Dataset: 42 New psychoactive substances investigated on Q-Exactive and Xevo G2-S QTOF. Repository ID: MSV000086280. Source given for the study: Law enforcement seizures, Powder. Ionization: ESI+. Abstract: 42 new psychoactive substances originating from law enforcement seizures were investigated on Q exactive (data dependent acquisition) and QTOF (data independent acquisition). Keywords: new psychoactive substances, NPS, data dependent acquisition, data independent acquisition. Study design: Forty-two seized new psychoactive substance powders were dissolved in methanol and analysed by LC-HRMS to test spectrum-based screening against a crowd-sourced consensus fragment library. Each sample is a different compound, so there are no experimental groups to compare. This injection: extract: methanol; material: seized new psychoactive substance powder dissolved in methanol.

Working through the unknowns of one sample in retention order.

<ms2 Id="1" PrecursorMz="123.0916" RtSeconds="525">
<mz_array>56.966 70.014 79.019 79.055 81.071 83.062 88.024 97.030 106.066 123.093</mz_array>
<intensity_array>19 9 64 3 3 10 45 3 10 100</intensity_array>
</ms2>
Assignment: Tentative composition C7H11N2+. This spectrum alone may not be enough to confirm it.

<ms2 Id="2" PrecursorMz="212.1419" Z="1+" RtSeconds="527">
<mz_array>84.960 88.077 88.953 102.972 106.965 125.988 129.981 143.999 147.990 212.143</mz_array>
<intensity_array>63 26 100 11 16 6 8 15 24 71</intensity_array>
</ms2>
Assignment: Tentative composition C13H19NNa+. Another ion of the same compound would help confirm this. Much of the strong signal is not assigned to this ion.

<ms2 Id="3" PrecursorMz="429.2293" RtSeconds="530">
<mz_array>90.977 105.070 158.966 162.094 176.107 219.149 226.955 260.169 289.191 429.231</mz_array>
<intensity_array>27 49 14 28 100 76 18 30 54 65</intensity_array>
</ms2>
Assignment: Fragments with one fitting formula: 105.070 C8H9+.

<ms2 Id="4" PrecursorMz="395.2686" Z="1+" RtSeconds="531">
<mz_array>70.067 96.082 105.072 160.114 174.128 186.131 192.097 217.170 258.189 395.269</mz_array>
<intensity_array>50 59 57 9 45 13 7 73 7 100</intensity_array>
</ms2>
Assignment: Tentative composition C25H35N2O2+.
Peaks:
- 395.269 C25H35N2O2+ (precursor)
- 217.170 C14H21N2+
- 174.128 C12H16N+
- 160.114 C11H14N+
- 105.072 C8H9+
- 96.082 C6H10N+
- 70.067 C4H8N+

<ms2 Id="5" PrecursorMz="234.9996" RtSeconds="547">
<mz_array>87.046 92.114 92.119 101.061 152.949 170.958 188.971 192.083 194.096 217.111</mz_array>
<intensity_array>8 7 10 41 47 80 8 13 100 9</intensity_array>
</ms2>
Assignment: Fragments with one fitting formula: 87.046 C4H7O2+.

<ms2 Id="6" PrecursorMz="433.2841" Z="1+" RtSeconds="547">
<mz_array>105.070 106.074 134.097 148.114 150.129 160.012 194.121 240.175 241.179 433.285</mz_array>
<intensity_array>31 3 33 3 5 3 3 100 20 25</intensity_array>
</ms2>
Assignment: Fragments with one fitting formula: 150.129 C10H16N+, 105.070 C8H9+.

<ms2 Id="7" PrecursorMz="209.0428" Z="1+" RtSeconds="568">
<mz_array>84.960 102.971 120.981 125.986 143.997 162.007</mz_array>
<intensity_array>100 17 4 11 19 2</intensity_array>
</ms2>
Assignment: Likely inorganic or metal-containing ion.

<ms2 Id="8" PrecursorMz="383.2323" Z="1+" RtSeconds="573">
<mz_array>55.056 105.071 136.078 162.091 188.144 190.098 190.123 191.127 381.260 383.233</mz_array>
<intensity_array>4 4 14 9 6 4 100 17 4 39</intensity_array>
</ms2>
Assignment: Candidate ion formulas, none certain: C23H31N2O3+, score 0.70. If right, neutral C23H30N2O3, [M+H]+. Under C23H31N2O3+: assigned ions: 190.123 C12H16NO+, 188.144 C13H18N+, 162.091 C10H12NO+, 136.078 C8H10NO+, 105.071 C8H9+, 55.056 C4H7+.

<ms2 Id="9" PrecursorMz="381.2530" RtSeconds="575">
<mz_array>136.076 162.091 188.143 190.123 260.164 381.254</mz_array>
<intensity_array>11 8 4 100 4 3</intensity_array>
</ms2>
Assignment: Tentative composition C24H33N2O2+.
Peaks:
- 381.254 C24H33N2O2+ (precursor)
- 260.164 C16H22NO2+
- 190.123 C12H16NO+
- 162.091 C10H12NO+
- 136.076 C8H10NO+

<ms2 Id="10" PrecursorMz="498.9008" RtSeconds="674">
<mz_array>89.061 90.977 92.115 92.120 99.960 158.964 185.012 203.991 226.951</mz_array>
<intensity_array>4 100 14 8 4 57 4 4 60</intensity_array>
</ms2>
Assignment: Probably not a sample metabolite as such: salt cluster ion, C7H3O10F6Na6+.

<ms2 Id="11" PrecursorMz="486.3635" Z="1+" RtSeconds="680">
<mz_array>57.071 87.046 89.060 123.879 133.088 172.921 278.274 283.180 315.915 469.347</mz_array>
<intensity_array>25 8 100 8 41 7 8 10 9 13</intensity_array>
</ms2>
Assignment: Fragments with one fitting formula: 89.060 C4H9O2+, 87.046 C4H7O2+, 57.071 C4H9+.

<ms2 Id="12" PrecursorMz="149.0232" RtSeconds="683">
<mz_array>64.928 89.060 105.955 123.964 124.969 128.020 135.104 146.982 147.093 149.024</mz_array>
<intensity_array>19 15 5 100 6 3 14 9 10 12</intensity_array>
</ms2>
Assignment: Tentative composition C8H5O3+. May be an in-source fragment. Much of the strong signal is not assigned to this ion.

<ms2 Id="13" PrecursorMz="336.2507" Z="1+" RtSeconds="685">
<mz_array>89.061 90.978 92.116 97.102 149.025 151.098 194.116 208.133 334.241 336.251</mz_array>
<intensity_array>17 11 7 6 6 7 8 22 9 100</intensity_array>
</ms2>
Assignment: Tentative composition C18H35NNaO3+.
Peaks:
- 336.251 C18H35NNaO3+ (precursor)
- 208.133 C10H19NNaO2+
- 194.116 C9H17NNaO2+
- 97.102 C7H13+
Ranked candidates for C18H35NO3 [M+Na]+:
- 25% N-palmitoylglycine, CCCCCCCCCCCCCCCC(=O)NCC(=O)O
- 6% 9-(nonanoylamino)nonanoic Acid, CCCCCCCCC(=O)NCCCCCCCCC(=O)O
- 69% other

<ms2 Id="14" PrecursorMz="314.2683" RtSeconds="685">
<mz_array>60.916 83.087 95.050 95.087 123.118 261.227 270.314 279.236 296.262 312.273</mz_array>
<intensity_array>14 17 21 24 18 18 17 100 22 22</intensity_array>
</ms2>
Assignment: Ion formula C18H36NO3+; adduct and structure open.

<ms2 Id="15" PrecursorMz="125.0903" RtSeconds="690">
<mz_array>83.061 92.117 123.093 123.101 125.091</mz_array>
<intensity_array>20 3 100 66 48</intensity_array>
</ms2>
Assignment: Tentative composition C6H10N3+. What was isolated is the M+1 isotope of that ion.
